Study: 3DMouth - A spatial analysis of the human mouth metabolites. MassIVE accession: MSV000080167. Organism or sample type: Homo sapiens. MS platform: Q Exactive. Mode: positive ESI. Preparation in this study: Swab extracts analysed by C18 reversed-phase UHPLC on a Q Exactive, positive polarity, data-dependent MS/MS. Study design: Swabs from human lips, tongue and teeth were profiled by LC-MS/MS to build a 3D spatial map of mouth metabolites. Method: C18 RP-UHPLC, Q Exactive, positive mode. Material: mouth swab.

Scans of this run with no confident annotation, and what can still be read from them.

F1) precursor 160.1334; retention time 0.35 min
strong (>30%): 160.1331 [C8H18NO2+ precursor]
medium (5-30%): 84.0813 [C5H10N+ (C3H8O2 lost)] 86.0969 [C5H12N+ (C3H6O2 lost)] 103.0393 116.1072 [C6H14NO+ (C2H4O lost)] 156.9746
weak (<5%): 84.9602 85.0290 [C4H5O2+ (C4H13N lost)] 98.0604 [C5H8NO+ (C3H10O lost)] 100.0761 [C5H10NO+ (C3H8O lost)] 102.0917 [C5H12NO+ (C3H6O lost)] 113.9639 114.0915 [C6H12NO+ (C2H6O lost)] 116.0708 [C5H10NO2+ (C3H8 lost)] 130.0863 [C6H12NO2+ (C2H6 lost)] 131.9742 144.0655 150.0074
What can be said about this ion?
The ion is C8H18NO2+.

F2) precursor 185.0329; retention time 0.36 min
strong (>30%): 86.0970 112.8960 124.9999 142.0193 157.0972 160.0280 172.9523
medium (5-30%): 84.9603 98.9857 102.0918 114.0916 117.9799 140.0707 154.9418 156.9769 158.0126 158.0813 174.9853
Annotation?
No formula scored well. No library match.

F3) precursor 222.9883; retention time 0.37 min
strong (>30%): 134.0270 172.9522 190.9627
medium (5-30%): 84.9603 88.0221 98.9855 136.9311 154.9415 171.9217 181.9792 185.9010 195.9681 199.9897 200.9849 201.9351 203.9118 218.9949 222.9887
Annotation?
Reads as inorganic or metal-containing ion.

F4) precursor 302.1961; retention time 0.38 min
strong (>30%): 102.0917 [C5H12NO+] 202.1072 [C9H16NO4+] 302.1959 [C15H28NO5+ precursor]
medium (5-30%): 103.0962 112.8973 123.1170 [C9H15+] 145.0497 [C6H9O4+] 162.0761 [C6H12NO4+] 172.9521 174.1124 [C8H16NO3+] 181.9792 190.9629 199.9898 279.9566
weak (<5%): 81.0711 [C6H9+] 84.0821 [C5H10N+] 154.9417 261.0182
Best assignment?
Ion formula probably C15H28NO5+.
Structure candidates for C15H27NO5 [M+H]+, most likely first: CC1(C)CC(OC(=O)CCC(=O)O)CC(C)(C)N1CCO: 0.11 | CCON1C(C)(C)CC(OC(=O)CCC(=O)O)CC1(C)C: 0.03 | something else: 0.86

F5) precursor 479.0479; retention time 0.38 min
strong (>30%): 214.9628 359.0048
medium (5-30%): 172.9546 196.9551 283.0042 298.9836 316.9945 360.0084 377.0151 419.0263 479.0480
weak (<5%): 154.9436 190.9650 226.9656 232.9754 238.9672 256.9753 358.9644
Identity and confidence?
Reads as inorganic or metal-containing ion. A better scan would help confirm this.

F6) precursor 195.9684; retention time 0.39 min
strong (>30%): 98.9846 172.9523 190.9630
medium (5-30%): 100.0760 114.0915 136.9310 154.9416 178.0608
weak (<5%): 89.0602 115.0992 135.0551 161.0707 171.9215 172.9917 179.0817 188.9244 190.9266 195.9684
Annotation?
Reads as inorganic or metal-containing ion.

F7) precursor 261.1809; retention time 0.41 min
strong (>30%): 114.0916 [C6H12NO+] 132.1020 [C6H14NO2+]
medium (5-30%): 98.9846 155.0701 158.1175 [C8H16NO2+] 261.1807 [C12H25N2O4+ precursor]
weak (<5%): 85.0289 100.0761 111.0444 112.0759 115.0942 115.0997 159.1210 173.0807 199.9903
What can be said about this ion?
Ion formula probably C12H25N2O4+.

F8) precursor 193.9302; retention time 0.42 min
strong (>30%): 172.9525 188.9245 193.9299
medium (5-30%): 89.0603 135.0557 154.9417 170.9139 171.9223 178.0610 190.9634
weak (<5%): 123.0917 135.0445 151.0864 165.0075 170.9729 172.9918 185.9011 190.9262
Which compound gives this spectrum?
Reads as iron adduct ion (FeC3H5NO3Cl+).

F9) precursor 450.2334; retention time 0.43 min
strong (>30%): 155.0702 433.2068 [C20H33O10+ (NH3 lost)]
medium (5-30%): 111.0444 [C6H7O2+] 156.0759 173.0810 217.1073 [C10H17O5+] 389.1802 [C18H29O9+ (C2H7NO lost)] 434.2101
weak (<5%): 83.0505 [C5H7O+] 126.0233 127.0772 [C7H11O2+] 129.0558 174.0863 261.1367 345.1596 390.1886 434.1562 435.2193
What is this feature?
[M+NH4]+ of C20H32O10, probably 1,4,7,14,17,20-hexaoxacyclohexacosane-8,13,21,26-tetrone, O=C1CCCCC(=O)OCCOCCOC(=O)CCCCC(=O)OCCOCCO1. Likely class: Carboxylic acids and derivatives.
Structure candidates for C20H32O10 [M+NH4]+, most likely first: 1,4,7,14,17,20-hexaoxacyclohexacosane-8,13,21,26-tetrone, O=C1CCCCC(=O)OCCOCCOC(=O)CCCCC(=O)OCCOCCO1: 0.74 | something else: 0.26

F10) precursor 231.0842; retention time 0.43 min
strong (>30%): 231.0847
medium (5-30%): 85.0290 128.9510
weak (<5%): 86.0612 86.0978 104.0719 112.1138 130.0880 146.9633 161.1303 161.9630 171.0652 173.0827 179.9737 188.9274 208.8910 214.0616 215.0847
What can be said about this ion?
Ion formula probably C9H12N4NaO2+. This ion alone may not settle the call.

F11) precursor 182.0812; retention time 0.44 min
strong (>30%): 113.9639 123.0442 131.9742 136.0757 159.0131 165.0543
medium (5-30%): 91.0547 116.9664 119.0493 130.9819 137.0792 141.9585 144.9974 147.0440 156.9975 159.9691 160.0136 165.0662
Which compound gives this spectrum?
The ion is C9H12NO3+. A better scan would help confirm this. Some main peaks are unassigned, so the spectrum may be mixed.

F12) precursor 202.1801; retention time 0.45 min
strong (>30%): 85.0289 [C4H5O2+] 102.0917 [C5H12NO+] 202.1801 [C11H24NO2+ precursor]
medium (5-30%): 138.0551 145.0495
weak (<5%): 84.0821 85.0652 [C5H9O+] 103.0949 114.0928 [C6H12NO+ (C5H12O lost)] 123.1171 [C9H15+ (C2H9NO2 lost)] 125.9625 126.0565 128.9511 144.0674 144.1020 [C7H14NO2+ (C4H10 lost)] 158.1197 171.0653 185.0710
What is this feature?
[M+H]+ of C11H23NO2; best candidate, uncertain: 4-Hydroxy-1-(2-hydroxyethyl)-2,2,6,6-tetramethylpiperidine, CC1(C)CC(O)CC(C)(C)N1CCO.
Structure candidates for C11H23NO2 [M+H]+, most likely first: 4-Hydroxy-1-(2-hydroxyethyl)-2,2,6,6-tetramethylpiperidine, CC1(C)CC(O)CC(C)(C)N1CCO: 0.66 | something else: 0.34

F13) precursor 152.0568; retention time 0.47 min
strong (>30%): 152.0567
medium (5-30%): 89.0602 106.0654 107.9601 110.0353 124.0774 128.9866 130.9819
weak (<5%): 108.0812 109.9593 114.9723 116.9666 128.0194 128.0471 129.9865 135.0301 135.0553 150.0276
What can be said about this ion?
The ion is C5H6N5O+.

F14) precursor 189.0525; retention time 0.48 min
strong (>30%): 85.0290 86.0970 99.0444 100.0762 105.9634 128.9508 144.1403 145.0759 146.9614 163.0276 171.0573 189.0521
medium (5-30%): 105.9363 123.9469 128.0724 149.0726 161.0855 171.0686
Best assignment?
No formula scored well. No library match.

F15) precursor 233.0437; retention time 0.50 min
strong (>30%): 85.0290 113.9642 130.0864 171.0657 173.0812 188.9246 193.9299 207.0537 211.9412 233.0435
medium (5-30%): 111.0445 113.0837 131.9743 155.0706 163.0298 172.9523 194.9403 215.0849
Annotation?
Reads as inorganic or metal-containing ion. A better scan would help confirm this.

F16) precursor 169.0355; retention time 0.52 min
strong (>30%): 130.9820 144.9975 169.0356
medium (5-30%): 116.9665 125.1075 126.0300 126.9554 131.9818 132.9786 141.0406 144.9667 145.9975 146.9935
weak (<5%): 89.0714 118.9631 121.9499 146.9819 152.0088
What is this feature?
The ion is C5H5N4O3+. Some main peaks are unassigned, so the spectrum may be mixed.

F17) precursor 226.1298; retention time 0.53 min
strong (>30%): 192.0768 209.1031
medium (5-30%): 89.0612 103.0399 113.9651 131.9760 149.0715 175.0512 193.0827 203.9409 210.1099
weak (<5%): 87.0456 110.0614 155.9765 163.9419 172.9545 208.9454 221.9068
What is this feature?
Ion formula probably C9H16N5O2+. Some main peaks are unassigned, so the spectrum may be mixed.

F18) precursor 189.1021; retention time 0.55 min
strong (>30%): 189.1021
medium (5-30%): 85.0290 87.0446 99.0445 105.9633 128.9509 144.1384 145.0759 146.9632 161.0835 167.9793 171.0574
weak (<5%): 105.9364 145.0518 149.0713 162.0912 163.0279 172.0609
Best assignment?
Likely formula C11H12N2O ([M+H]+, ion C11H13N2O+).

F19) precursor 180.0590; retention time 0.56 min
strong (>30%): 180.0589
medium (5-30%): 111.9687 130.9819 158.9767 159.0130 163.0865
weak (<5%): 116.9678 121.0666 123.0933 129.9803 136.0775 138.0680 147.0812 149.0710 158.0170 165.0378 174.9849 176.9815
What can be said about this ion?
Ion formula probably C8H8N3O2+. The selected precursor is its M+2 isotope peak.

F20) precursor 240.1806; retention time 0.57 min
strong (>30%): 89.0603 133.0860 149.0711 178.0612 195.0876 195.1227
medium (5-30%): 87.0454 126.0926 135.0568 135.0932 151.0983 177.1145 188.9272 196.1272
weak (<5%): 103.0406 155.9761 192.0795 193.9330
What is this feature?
Likely formula C10H22O5 ([M+NH4]+, ion C10H26NO5+). Some main peaks are unassigned, so the spectrum may be mixed.

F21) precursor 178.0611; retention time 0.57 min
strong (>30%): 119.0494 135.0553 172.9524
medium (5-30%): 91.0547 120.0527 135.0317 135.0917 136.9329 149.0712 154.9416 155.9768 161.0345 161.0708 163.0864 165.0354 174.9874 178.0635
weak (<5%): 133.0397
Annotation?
The ion is C8H8N3O2+.

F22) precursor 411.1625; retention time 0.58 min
strong (>30%): 411.1620 [C18H28NaO9+ precursor]
medium (5-30%): 217.0695
weak (<5%): 89.0609 [C4H9O2+] 89.9884 94.0317 98.9788 128.9250 205.0394 217.1990 227.7616 245.0616 [C8H14NaO7+]
What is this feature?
[M+Na]+ of C18H28O9; best candidate, uncertain: 1,4,7,14,17-pentaoxacyclotricosane-8,13,18,23-tetrone, O=C1CCCCC(=O)OCCOC(=O)CCCCC(=O)OCCOCCO1. Likely class: Carboxylic acids and derivatives. This ion alone may not settle the call.

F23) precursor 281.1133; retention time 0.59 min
strong (>30%): 89.0602 [C4H9O2+] 107.0705 [C4H11O3+] 193.0999 [C10H13N2O2+ (C3H4O3 lost)] 219.0763 [C11H11N2O3+ (C2H6O2 lost)] 237.0872 [C11H13N2O4+ (C2H4O lost)]
medium (5-30%): 88.0762 [C4H10NO+] 136.0635 149.0726 [C8H9N2O+] 175.0528 [C9H7N2O2+] 220.0799
weak (<5%): 114.0924 120.0820 121.0773 [C7H9N2+] 130.1605 147.0563 [C8H7N2O+] 177.0653 193.0627 238.0932
Identity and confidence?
Ion formula probably C13H17N2O5+. A better scan would help confirm this.
Structure candidates for C13H18N2O6 [M+H-H2O]+, most likely first: Cc1ccc(NC(=O)OCCO)cc1NC(=O)OCCO: 0.16 | something else: 0.84

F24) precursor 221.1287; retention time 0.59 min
strong (>30%): 221.1284 [C12H17N2O2+ precursor]
medium (5-30%): 88.0771 [C4H10NO+] 90.0559 [C3H8NO2+] 100.0761 [C5H10NO+] 114.0928 [C6H12NO+] 119.0498 [C8H7O+] 135.0334 149.0727 [C8H9N2O+ (C4H8O lost)] 160.1358 163.0410 178.1225 [C11H16NO+ (HNCO lost)] 197.9545 206.0410 215.9649
weak (<5%): 132.1035 [C6H14NO2+ (C6H3N lost)] 135.0568 [C7H7N2O+ (C5H10O lost)] 142.0405 203.1207 [C12H15N2O+ (H2O lost)]
Best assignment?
Ion formula probably C12H17N2O2+.

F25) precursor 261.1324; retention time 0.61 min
strong (>30%): 114.0916 155.0703 261.1313 [C10H22NaO6+ precursor]
medium (5-30%): 83.0497 [C5H7O+] 111.0457 [C6H7O2+] 158.1178 173.0810
weak (<5%): 84.9611 89.0609 100.0769 115.0959 127.0770 [C7H11O2+] 129.0562 [C6H9O3+] 132.1033 149.0252 156.0761 217.1101 237.9101
What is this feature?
Tentatively pentaethylene glycol, OCCOCCOCCOCCOCCO or a related isomer (C10H22O6, [M+Na]+). This ion alone may not settle the call.
